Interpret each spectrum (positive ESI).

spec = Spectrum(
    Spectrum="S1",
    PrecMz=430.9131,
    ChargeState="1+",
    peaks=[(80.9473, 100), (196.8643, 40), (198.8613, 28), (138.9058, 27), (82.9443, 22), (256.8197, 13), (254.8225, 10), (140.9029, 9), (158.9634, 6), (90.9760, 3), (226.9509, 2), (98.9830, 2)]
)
Likely inorganic or metal-containing ion. Estimated probability 0.80. Observed at 0.6 min.

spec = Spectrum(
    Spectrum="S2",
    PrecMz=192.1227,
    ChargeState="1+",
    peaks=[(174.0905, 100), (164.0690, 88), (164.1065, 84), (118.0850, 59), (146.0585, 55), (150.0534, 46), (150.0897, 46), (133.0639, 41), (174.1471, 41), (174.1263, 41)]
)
Composition C8H18NO4+; not identified further. This scan alone may not settle the call. Observed at 0.6 min.

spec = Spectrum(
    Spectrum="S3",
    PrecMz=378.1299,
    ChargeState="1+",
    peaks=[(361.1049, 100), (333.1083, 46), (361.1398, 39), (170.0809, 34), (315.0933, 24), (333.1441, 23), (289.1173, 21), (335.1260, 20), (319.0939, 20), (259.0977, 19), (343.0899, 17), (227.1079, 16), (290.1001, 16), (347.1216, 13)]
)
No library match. Formula: undetermined. Mass differences fit CH3NO to 333.1083. By mass alone: 170.0809 C8H12NO3+. Observed at 0.9 min.

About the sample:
Source given for the study: environmental samples
Mass spectrometer: Q Exactive
Study design: Deep (>500 m) Pacific Ocean seawater samples from several sites were analysed for refractory dissolved organic matter by untargeted mass spectrometry. The design is descriptive across sampling sites, with blanks and standards as controls.
Setting: Station M, Pacific, deep water (>500 m)
Material: deep seawater dissolved organic matter
Study: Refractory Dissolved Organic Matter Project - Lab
Tags: dissolved organic matter
MassIVE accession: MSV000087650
